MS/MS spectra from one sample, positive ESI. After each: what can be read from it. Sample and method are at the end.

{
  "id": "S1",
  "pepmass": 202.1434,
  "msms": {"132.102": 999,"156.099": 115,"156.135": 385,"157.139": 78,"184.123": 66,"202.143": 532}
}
C10H20NO3+; most likely C10H19NO3 as [M+H]+. No structure assigned. A better scan would help confirm this. Estimated probability 0.83. Retention time: 197 s.
Possible structures for C10H19NO3 [M+H]+ (probability): N-butyryl-isoleucine, CCCC(=O)NC(C(=O)O)C(C)CC, p=24%; C4:0 N-Acyl Leucine, CCCC(=O)NC(CC(C)C)C(=O)O, p=6%; 3-methyl-2-(2-methylpropanoylamino)pentanoic acid, CCC(C)C(NC(=O)C(C)C)C(=O)O, p=4%; none of these, p=66%
Peaks: 132.102 C6H14NO2+; 202.143 C10H20NO3+ (precursor)

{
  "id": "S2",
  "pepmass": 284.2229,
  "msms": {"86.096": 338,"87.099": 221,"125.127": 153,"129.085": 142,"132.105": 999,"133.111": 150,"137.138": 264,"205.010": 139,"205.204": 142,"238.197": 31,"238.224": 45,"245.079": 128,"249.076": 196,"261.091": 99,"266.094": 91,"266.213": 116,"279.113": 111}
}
Best ion formula, uncertain: C16H30NO3+. A better scan would help confirm this. Much of the strong signal is not assigned to this ion. Retention time: 321 s.

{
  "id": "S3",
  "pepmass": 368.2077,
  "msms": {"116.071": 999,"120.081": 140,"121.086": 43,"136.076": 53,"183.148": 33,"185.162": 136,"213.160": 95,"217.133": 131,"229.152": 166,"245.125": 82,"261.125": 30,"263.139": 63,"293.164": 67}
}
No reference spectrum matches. No formula scored well. Low-mass fragments fit 116.071 C5H10NO2+. Retention time: 206 s.

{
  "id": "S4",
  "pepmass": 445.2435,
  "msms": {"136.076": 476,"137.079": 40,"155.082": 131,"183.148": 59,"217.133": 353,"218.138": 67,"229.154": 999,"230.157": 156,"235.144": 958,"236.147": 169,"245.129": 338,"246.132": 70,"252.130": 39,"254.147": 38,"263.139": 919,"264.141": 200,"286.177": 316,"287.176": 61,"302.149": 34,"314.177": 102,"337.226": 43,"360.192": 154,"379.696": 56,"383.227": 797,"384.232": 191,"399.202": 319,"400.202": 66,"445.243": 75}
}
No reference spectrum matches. Formula candidates: C23H33N4O5+ 0.11. Mass differences fit C2H6O to 399.202. Retention time: 211 s.

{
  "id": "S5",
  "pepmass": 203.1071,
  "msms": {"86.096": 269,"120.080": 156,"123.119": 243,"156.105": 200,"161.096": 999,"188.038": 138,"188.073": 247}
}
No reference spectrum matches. No formula scored well. Mass differences fit C2H2O to 161.096. Low-mass fragments fit 86.096 C5H12N+. Often a marker: 86.096 (leucine or isoleucine immonium); isomers are possible. Retention time: 342 s.

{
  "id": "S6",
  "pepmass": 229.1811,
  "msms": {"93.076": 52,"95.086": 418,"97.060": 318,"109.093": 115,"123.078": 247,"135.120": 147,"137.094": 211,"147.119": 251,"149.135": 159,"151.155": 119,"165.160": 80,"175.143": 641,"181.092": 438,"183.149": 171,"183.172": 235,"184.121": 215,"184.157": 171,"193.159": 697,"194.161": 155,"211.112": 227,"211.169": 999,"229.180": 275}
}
Best ion formula, uncertain: C13H25O3+. Much of the strong signal is not assigned to this ion. Retention time: 315 s.

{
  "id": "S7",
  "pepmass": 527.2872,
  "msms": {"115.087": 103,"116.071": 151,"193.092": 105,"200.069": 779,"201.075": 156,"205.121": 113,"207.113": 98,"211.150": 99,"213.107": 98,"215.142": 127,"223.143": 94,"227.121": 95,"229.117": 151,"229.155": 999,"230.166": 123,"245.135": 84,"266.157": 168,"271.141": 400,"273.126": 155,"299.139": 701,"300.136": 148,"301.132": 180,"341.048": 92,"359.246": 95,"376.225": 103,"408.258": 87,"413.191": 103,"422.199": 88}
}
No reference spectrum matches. No formula scored well. Low-mass fragments fit 116.071 C5H10NO2+, 115.087 C5H11N2O+. Retention time: 262 s.

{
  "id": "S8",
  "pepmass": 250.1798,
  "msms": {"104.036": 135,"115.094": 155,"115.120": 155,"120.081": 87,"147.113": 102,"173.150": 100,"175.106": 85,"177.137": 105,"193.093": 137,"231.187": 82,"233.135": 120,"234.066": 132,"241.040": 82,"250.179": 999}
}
Best ion formula, uncertain: C13H25NNaO2+. Another ion of the same compound would help confirm this. Retention time: 269 s.

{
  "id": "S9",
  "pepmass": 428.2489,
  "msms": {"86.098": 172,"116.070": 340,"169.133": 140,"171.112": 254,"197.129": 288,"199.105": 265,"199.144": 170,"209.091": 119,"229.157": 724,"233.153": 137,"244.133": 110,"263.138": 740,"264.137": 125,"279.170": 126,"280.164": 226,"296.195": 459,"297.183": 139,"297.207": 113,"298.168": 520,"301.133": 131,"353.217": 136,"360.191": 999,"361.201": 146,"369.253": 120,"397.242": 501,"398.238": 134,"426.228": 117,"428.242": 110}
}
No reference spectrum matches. No formula scored well. Mass differences fit CH2O to 398.238, C2H5NO2 to 353.217. Low-mass fragments fit 116.070 C5H10NO2+, 86.098 C5H12N+. Often a marker: 86.098 (leucine or isoleucine immonium); isomers are possible. Retention time: 206 s.

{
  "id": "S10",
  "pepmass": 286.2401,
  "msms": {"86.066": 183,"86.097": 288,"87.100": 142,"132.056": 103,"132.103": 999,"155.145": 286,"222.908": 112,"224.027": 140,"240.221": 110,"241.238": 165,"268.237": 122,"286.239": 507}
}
C16H32NO3+; most likely C16H31NO3 as [M+H]+. No structure assigned. A better scan would help confirm this. Estimated probability 0.89. Retention time: 342 s.
Possible structures for C16H31NO3 [M+H]+ (probability): 2-(decanoylamino)hexanoic acid, CCCCCCCCCC(=O)NC(CCCC)C(=O)O, p=21%; Leu-C10:0, CCCCCCCCCC(=O)NC(CC(C)C)C(=O)O, p=9%; 2-(decanoylamino)-3-methylpentanoic acid, CCCCCCCCCC(=O)NC(C(=O)O)C(C)CC (in silico), p=3%; none of these, p=67%
Peaks: 86.097 C5H12N+; 132.103 C6H14NO2+; 155.145 C10H19O+; 286.239 C16H32NO3+ (precursor)

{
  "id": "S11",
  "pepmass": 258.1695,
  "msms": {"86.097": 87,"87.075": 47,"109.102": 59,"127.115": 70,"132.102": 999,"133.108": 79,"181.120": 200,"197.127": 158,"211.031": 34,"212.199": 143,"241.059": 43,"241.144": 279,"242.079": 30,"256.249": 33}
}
C13H24NO4+; most likely C13H23NO4 as [M+H]+. No structure assigned. Class: Carboxylic acids and derivatives. Estimated probability 0.80. Retention time: 298 s.
Peaks: 86.097 C5H12N+; 109.102 C8H13+; 132.102 C6H14NO2+; 181.120 C11H17O2+; 241.144 C13H21O4+

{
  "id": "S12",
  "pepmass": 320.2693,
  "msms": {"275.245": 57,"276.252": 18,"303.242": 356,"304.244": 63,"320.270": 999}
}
Composition C19H34N3O+; not identified further. A better scan would help confirm this. Estimated probability 0.93. Retention time: 315 s.
Peaks: 275.245 C18H31N2+; 303.242 C19H31N2O+; 320.270 C19H34N3O+ (precursor)

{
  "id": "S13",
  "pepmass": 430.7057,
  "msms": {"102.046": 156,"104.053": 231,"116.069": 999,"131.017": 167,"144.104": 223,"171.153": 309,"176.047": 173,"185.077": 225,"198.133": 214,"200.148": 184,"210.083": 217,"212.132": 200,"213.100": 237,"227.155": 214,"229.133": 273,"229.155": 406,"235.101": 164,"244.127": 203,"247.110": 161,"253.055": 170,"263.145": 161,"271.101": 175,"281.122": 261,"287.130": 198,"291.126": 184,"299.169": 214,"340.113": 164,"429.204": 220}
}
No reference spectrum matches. No formula scored well. Low-mass fragments fit 116.069 C5H10NO2+. Retention time: 222 s.

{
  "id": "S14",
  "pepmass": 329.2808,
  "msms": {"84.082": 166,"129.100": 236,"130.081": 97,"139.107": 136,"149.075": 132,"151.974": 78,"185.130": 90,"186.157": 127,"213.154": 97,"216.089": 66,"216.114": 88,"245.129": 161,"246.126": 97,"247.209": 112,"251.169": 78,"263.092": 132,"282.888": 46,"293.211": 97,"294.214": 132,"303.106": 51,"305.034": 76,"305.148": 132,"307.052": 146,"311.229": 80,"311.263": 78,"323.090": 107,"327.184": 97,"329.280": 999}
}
Best ion formula, uncertain: C18H37N2O3+. A better scan would help confirm this. Retention time: 270 s.

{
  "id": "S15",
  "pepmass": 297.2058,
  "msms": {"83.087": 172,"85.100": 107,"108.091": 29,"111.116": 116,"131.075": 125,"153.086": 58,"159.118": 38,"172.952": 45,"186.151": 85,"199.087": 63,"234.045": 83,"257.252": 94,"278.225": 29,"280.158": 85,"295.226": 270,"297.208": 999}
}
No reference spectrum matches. No formula scored well. Low-mass fragments fit 111.116 C8H15+, 85.100 C6H13+, 83.087 C6H11+. Retention time: 349 s.

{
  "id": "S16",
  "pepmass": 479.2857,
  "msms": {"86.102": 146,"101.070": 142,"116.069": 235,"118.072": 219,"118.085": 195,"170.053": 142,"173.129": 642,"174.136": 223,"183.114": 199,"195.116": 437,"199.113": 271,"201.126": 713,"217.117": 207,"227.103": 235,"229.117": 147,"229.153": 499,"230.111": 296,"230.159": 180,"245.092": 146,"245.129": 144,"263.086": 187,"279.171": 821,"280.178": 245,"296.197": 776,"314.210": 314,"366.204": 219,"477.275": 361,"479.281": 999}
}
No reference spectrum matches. Formula candidates: C24H39N4O6+ 0.18; C29H39N2O4+ 0.08. Low-mass fragments fit 118.085 C5H12NO2+, 116.069 C5H10NO2+, 101.070 C4H9N2O+. Retention time: 201 s.

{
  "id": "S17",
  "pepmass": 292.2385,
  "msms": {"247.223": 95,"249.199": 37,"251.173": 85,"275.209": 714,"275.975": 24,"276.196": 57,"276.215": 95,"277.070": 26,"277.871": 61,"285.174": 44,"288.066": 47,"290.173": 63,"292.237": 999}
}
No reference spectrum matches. Formula candidates: C17H30N3O+ 0.47. Retention time: 270 s.

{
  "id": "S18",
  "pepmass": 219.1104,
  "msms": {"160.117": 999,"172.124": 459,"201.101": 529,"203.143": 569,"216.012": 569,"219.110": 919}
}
Best ion formula, uncertain: C10H16N2NaO2+. Another ion of the same compound would help confirm this. Retention time: 316 s.

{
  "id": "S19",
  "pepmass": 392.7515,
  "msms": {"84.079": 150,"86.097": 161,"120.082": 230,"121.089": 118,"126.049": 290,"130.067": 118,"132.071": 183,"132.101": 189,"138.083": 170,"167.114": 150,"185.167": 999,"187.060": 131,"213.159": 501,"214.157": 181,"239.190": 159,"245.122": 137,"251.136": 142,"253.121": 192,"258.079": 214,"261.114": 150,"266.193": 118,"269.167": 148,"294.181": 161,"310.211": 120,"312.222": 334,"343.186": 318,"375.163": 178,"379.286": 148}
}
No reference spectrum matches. No formula scored well. Low-mass fragments fit 86.097 C5H12N+, 84.079 C5H10N+. Often a marker: 86.097 (leucine or isoleucine immonium), 84.079 (lysine or pipecolate immonium); isomers are possible. Retention time: 236 s.

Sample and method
Source: Staphylococcus haemolyticus
Mass spectrometer: maXis
Study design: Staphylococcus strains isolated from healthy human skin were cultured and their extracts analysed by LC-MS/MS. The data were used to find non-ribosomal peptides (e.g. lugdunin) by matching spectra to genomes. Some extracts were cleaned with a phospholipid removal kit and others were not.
Sample metadata: extract: methanol; medium: Tryptic Soy Broth; setting: healthy human skin isolate; material: bacterial culture supernatant extract
Study: Staphylococcus healthy skin isolates
